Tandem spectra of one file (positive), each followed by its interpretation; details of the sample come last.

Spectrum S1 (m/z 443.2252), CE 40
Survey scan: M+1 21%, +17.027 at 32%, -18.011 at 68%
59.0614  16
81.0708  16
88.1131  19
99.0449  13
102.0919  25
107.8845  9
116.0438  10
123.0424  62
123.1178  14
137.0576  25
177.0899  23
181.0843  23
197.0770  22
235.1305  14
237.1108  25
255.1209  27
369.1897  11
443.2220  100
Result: By mass alone: 123.1178 C9H15+, 102.0919 C5H12NO+, 99.0449 C5H7O2+, 88.1131 C5H14N+, 81.0708 C6H9+. No formula scored well. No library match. RT 0.6 min.

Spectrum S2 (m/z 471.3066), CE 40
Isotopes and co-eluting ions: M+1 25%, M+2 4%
55.0551  3
56.0504  3
57.0707  3
58.0661  5 [C3H8N+]
62.0610  5 [C2H8NO+]
67.0550  2
81.0707  19 [C6H9+]
84.0452  2
84.0815  14 [C5H10N+]
85.0656  3
95.0861  3
102.0920  100 [C5H12NO+]
123.1173  18 [C9H15+]
128.1075  6 [C7H14NO+]
145.0499  4 [C6H9O4+]
184.1701  4 [C11H22NO+]
202.1076  8
324.2174  3
371.2182  6
471.3073  72 [precursor]
Result: C24H43N2O7+; most likely C24H42N2O7 as [M+H]+. No structure assigned. RT 0.5 min.

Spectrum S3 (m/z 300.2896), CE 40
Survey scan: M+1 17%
53.0397  2
55.0552  17 [C4H7+]
57.0707  3
58.0660  5 [C3H8N+]
67.0551  24 [C5H7+]
69.0709  14 [C5H9+]
70.0660  17 [C4H8N+]
79.0551  7 [C6H7+]
81.0707  32 [C6H9+]
83.0863  6 [C6H11+]
88.0765  5 [C4H10NO+]
93.0581  9
93.0706  7 [C7H9+]
95.0862  30 [C7H11+]
97.1018  3
106.0657  40
109.1019  10 [C8H13+]
121.1018  4 [C9H13+]
123.1171  4 [C9H15+]
135.1168  3
144.1023  3
241.8660  2
264.2693  28 [C18H34N+]
282.1348  4
282.2793  100
282.3149  5
283.1755  4
300.2898  84 [precursor]
Result: The ion is C18H38NO2+. RT 0.6 min.

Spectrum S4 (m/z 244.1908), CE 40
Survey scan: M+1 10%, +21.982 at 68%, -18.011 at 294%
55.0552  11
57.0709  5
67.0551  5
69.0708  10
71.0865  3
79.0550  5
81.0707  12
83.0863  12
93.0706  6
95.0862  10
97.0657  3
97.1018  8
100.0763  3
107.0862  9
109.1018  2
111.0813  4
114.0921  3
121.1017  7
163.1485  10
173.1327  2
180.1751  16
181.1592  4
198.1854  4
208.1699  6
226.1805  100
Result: C13H26NO3+; most likely C13H25NO3 as [M+H]+. No structure assigned. RT 0.5 min.

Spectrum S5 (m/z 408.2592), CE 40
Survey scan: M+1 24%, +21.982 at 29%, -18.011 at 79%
50.9871  25
55.0552  39 [C4H7+]
57.0345  33 [C3H5O+]
67.0552  27 [C5H7+]
71.0502  33 [C4H7O+]
73.0660  31 [C4H9O+]
88.1131  53
89.0608  40 [C4H9O2+]
97.0657  67 [C6H9O+]
99.0451  100 [C5H7O2+]
102.1286  24
123.0811  36 [C8H11O+]
157.0866  37 [C8H13O3+]
195.1232  42 [C8H19O5+]
198.9451  24
298.2721  23
298.7037  22
301.7764  40
301.8093  35
307.2226  23
368.1716  24
Result: The ion is C19H38NO8+. This scan alone may not settle the call. RT 0.6 min.

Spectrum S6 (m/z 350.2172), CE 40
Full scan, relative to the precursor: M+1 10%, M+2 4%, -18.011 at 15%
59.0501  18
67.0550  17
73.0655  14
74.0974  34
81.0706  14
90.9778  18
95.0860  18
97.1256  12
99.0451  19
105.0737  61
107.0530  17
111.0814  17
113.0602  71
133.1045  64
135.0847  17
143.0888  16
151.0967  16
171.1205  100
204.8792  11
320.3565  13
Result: Tentative composition C16H32NO7+. This scan alone may not settle the call. Much of the strong signal is not assigned to this ion. RT 0.5 min.

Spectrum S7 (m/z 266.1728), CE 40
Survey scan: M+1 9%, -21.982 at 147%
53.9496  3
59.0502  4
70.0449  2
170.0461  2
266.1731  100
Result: The ion is C13H25NNaO3+. This ion alone may not settle the call. RT 0.5 min.

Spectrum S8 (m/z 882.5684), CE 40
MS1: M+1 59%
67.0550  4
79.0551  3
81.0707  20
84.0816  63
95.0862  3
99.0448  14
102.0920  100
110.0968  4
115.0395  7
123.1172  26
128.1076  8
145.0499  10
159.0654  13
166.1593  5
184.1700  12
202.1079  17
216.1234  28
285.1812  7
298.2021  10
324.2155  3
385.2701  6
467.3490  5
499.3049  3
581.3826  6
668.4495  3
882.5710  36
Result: By mass alone: 128.1076 C7H14NO+, 123.1172 C9H15+, 115.0395 C5H7O3+, 102.0920 C5H12NO+, 99.0448 C5H7O2+, 84.0816 C5H10N+, 81.0707 C6H9+. No formula scored well. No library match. RT 0.5 min.

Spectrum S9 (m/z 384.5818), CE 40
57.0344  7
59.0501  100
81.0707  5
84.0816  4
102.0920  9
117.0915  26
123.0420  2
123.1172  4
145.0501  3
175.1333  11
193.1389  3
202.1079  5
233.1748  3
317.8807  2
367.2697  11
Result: By mass alone: 117.0915 C6H13O2+, 102.0920 C5H12NO+. No formula scored well. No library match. The spectrum may be mixed. RT 0.5 min.

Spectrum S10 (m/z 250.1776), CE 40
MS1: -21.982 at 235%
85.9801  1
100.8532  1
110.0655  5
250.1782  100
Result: The ion is C13H25NNaO2+. This ion alone may not settle the call. RT 0.6 min.

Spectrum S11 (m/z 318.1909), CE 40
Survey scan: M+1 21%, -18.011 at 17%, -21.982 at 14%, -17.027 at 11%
55.0552  16 [C4H7+]
57.0345  13 [C3H5O+]
59.0502  18 [C3H7O+]
67.0552  10 [C5H7+]
69.0708  20 [C5H9+]
74.0974  11
81.0708  14 [C6H9+]
95.0863  31 [C7H11+]
97.0655  94 [C6H9O+]
99.0448  100 [C5H7O2+]
101.0604  61 [C5H9O2+]
105.0698  10 [C8H9+]
107.0861  13 [C8H11+]
109.0652  13 [C7H9O+]
109.1020  14 [C8H13+]
113.0603  14 [C6H9O2+]
115.0763  54 [C6H11O2+]
121.1017  11 [C9H13+]
123.0810  23 [C8H11O+]
125.0608  12 [C7H9O2+]
133.1016  8 [C10H13+]
137.0965  13 [C9H13O+]
157.0865  31 [C8H13O3+]
165.0929  11 [C10H13O2+]
169.0858  9
282.2785  12
300.2910  18
301.8079  10
Result: C15H28NO6+; most likely C15H24O6 as [M+NH4]+. No structure assigned. RT 0.5 min.
Possible structures for C15H24O6 [M+NH4]+ (probability): CC=COC1C(C2COC(C)(C)O2)OC2OC(C)(C)OC21, p=11% | not listed, p=89%

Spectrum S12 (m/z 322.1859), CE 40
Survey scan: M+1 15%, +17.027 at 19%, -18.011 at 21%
55.0550  61 [C4H7+]
55.0785  38
57.0346  100 [C3H5O+]
59.0502  50 [C3H7O+]
69.9873  41
71.0500  42 [C4H7O+]
86.1117  42
99.0448  72 [C5H7O2+]
102.0925  50
111.0812  58 [C7H11O+]
113.0605  67 [C6H9O2+]
157.0503  53 [C7H9O4+]
198.2395  38
301.7995  97
Result: Tentative composition C14H28NO7+. This spectrum alone may not be enough to confirm it. RT 0.6 min.

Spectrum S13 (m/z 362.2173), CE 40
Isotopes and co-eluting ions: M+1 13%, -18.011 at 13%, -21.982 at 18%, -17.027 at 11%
57.0345  42 [C3H5O+]
67.0554  46 [C5H7+]
69.0712  28 [C5H9+]
74.0972  32
81.0710  49 [C6H9+]
83.0502  40 [C5H7O+]
85.0287  36 [C4H5O2+]
87.9985  27
88.1130  42
95.0864  39 [C7H11+]
97.0659  100 [C6H9O+]
99.0449  67 [C5H7O2+]
111.0812  40 [C7H11O+]
113.0608  93 [C6H9O2+]
123.0808  61 [C8H11O+]
127.0751  33 [C7H11O2+]
173.9632  31
176.9623  33
301.7837  53
362.2187  44 [precursor]
Result: The ion is C17H32NO7+. This scan alone may not settle the call. RT 0.5 min.

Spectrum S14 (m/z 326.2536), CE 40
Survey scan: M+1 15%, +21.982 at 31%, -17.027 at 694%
57.0344  6 [C3H5O+]
59.0501  100 [C3H7O+]
98.9850  3
117.0915  24 [C6H13O2+]
175.1332  9 [C9H19O3+]
309.2276  15
Result: Likely PPG (5), CC(O)COC(C)COC(C)COC(C)COC(C)CO (C15H32O6, [M+NH4]+). Likely class: Organooxygen compounds. RT 0.5 min.
Possible structures for C15H32O6 [M+NH4]+ (probability): PPG (5), CC(O)COC(C)COC(C)COC(C)COC(C)CO, p=71% | OCCCOCCCOCCCOCCCOCCCO, p=9% | CC(O)COCC(C)OC(C)COCC(C)OC(C)CO, p=3% | not listed, p=17%

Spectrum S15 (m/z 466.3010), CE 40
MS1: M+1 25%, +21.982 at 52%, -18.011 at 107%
55.0552  37 [C4H7+]
79.0404  25 [C2H7O3+]
87.9119  27
88.1129  47 [C5H14N+]
95.0868  25 [C7H11+]
97.0657  87 [C6H9O+]
99.0450  100 [C5H7O2+]
101.0605  53 [C5H9O2+]
102.1282  28 [C6H16N+]
113.0604  35 [C6H9O2+]
120.0816  59 [C8H10N+]
123.0814  41 [C8H11O+]
198.0313  30
242.8479  30
301.8103  36
408.2420  27
Result: Tentative composition C22H44NO9+. This ion alone may not settle the call. RT 0.6 min.

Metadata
Organism: Homo sapiens
Mass spectrometer: Thermo Q Exactive HF hybrid Orbitrap
Sample: material: A549 cells; strain: A549; time: 4 days; treatment: mock infection (DMEM only)
Title: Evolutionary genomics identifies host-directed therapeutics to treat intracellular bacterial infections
